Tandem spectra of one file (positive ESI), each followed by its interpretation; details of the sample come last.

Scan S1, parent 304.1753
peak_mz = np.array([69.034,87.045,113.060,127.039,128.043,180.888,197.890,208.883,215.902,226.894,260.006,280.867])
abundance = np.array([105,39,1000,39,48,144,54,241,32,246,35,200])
annotation = ["C4H5O+ (piece *C(=O)C(=C)C)","","C6H9O2+ (piece *CCOC(=O)C(=C)C)","","","","","","","","",""]
Annotation: [M+NH4]+ of C14H22O6, probably C=C(C)C(=O)OCCOCCOCCOC(=O)C(=C)C. Estimated probability 0.74. RT = 44 s.
Ranked candidates for C14H22O6 [M+NH4]+: C=C(C)C(=O)OCCOCCOCCOC(=O)C(=C)C 0.74; other 0.26

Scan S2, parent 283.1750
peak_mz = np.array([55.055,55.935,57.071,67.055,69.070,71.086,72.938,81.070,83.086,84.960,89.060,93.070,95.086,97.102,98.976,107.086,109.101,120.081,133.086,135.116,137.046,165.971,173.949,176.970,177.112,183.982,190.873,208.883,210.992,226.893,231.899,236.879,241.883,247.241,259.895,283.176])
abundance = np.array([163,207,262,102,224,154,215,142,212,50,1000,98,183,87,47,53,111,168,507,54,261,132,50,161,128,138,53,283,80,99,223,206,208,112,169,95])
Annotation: Formula candidates: C12H27O7+ (score 0.52, explains 49%). Top candidate: [M+H]+ of C12H26O7. Under C12H27O7+: fragment formulas: 177.112 C8H17O4+, 135.116 C10H15+, 133.086 C6H13O3+, 109.101 C8H13+, 107.086 C8H11+, 97.102 C7H13+, 95.086 C7H11+, 93.070 C7H9+, 89.060 C4H9O2+, 83.086 C6H11+, 81.070 C6H9+, 71.086 C5H11+, 69.070 C5H9+, 67.055 C5H7+, 57.071 C4H9+, 55.055 C4H7+. RT = 41 s

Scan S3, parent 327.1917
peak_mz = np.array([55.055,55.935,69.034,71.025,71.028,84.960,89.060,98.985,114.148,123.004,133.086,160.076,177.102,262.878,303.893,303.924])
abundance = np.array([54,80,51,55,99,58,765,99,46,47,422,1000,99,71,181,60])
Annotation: Formula candidates: C16H27N2O5+ (score 0.55, explains 58%). Top candidate: [M+H]+ of C16H26N2O5. Under C16H27N2O5+: main product ions: 177.102 C10H13N2O+, 160.076 C10H10NO+, 133.086 C6H13O3+, 89.060 C4H9O2+, 71.025 C2H3N2O+, 69.034 C4H5O+, 55.055 C4H7+. RT = 38 s

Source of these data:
Acquired on: Q Exactive
Study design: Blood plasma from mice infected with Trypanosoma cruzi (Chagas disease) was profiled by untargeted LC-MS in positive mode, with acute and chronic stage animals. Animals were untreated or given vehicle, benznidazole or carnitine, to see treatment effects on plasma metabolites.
Sample metadata: method: polar C18, positive mode, Q Exactive; run type: pooled QC
Study: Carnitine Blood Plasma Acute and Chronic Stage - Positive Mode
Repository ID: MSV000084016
